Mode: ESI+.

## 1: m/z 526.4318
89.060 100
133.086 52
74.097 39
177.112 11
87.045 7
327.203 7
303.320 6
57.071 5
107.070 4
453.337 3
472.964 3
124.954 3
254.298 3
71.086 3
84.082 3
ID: Best ion formula, uncertain: C27H60NO8+. Confidence 0.62. Retention time: 11.0 min.
Peak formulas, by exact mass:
- 57.071 C4H9+
- 87.045 C4H7O2+
- 327.203 C14H31O8+

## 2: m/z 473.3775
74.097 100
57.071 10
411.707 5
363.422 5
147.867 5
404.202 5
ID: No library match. Ranked ion formulas (unconfirmed): C26H53N2O3S+ (score 0.16, explains 45%). By mass alone: 74.097 C4H12N+. Retention time: 11.1 min.

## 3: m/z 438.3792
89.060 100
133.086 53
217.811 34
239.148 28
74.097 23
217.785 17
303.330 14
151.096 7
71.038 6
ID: Best ion formula, uncertain: C23H52NO6+. This spectrum alone may not be enough to confirm it. Confidence 0.61. Retention time: 11.1 min.

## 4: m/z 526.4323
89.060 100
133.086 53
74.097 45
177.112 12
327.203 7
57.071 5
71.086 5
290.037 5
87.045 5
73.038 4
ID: Best ion formula, uncertain: C27H60NO8+. Confidence 0.62. Retention time: 11.1 min.
Peak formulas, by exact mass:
- 57.071 C4H9+
- 71.086 C5H11+
- 87.045 C4H7O2+
- 327.203 C14H31O8+

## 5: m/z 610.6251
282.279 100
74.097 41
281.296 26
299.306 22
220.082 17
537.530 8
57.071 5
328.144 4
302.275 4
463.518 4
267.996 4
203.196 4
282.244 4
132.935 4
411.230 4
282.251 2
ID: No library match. Ranked ion formulas (unconfirmed): C38H80N3O2+ (score 0.68, explains 53%). Top candidate: [M+H]+ of C38H79N3O2. Assuming C38H80N3O2+: assigned ions: 299.306 C18H39N2O+, 282.279 C18H36NO+, 282.244 C17H32NO2+, 281.296 C18H37N2+, 74.097 C4H12N+, 57.071 C4H9+. Retention time: 11.1 min.

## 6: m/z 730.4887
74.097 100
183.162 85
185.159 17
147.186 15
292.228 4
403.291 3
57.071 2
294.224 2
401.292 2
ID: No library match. Ranked ion formulas (unconfirmed): C42H68NO9+ (score 0.49, explains 62%). By mass alone: 74.097 C4H12N+. Retention time: 11.1 min.

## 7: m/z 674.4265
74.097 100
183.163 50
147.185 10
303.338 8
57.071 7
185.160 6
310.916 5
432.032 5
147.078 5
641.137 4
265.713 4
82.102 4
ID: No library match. Ranked ion formulas (unconfirmed): C38H60NO9+ (score 0.47, explains 48%). By mass alone: 74.097 C4H12N+, 57.071 C4H9+. Retention time: 11.1 min.

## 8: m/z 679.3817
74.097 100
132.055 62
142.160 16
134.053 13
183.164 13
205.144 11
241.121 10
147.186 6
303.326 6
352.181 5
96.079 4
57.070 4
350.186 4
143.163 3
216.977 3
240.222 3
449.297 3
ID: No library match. Formula: undetermined. By mass alone: 142.160 C9H20N+, 74.097 C4H12N+. Retention time: 11.1 min.

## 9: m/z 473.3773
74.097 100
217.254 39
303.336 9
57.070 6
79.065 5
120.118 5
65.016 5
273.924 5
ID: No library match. Formula: undetermined. By mass alone: 74.097 C4H12N+, 57.070 C4H9+. Retention time: 11.2 min.

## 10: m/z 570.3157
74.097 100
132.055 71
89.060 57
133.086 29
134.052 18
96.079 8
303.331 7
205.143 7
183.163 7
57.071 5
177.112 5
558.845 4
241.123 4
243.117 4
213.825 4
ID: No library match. Ranked ion formulas (unconfirmed): C27H50NNaO8P+ (score 0.23, explains 65%). By mass alone: 133.086 C6H13O3+, 89.060 C4H9O2+, 74.097 C4H12N+. Retention time: 11.2 min.

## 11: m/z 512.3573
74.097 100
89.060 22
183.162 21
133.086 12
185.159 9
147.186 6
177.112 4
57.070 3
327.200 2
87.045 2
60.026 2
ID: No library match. Ranked ion formulas (unconfirmed): C28H50NO7+ (score 0.22, explains 69%). By mass alone: 133.086 C6H13O3+, 89.060 C4H9O2+, 74.097 C4H12N+. Retention time: 11.2 min.

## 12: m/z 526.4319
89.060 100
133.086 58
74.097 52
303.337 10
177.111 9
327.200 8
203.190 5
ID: Best ion formula, uncertain: C27H60NO8+. Confidence 0.62. Retention time: 11.2 min.

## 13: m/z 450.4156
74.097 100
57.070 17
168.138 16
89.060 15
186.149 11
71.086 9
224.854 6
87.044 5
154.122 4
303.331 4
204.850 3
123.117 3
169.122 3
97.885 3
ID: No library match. Formula: undetermined. By mass alone: 168.138 C10H18NO+, 89.060 C4H9O2+, 87.044 C4H7O2+, 74.097 C4H12N+, 71.086 C5H11+, 57.070 C4H9+. Retention time: 11.2 min.

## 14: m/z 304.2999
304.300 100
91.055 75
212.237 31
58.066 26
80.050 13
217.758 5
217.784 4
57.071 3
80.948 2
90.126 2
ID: Tentatively Benzododecinium, CCCCCCCCCCCC[N+](C)(C)Cc1ccccc1 or a related isomer (C21H38N, [M]+). Confidence 0.69. Retention time: 11.2 min.
Ranked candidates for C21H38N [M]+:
- Benzododecinium, CCCCCCCCCCCC[N+](C)(C)Cc1ccccc1 (0.69)
- Cetylpyridinium, CCCCCCCCCCCCCCCC[n+]1ccccc1 (0.06)
- something else (0.25)
Peak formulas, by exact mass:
- 58.066 C3H8N+
- 80.050 C5H6N+
- 91.055 C7H7+
- 212.237 C14H30N+ loss of C7H8
- 304.300 precursor

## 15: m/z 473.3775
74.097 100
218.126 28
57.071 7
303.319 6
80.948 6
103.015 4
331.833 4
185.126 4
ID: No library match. Ranked ion formulas (unconfirmed): C26H53N2O3S+ (score 0.13, explains 35%). By mass alone: 74.097 C4H12N+. Retention time: 11.3 min.

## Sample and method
Source given for the study: environmental samples
MS platform: Q Exactive
Run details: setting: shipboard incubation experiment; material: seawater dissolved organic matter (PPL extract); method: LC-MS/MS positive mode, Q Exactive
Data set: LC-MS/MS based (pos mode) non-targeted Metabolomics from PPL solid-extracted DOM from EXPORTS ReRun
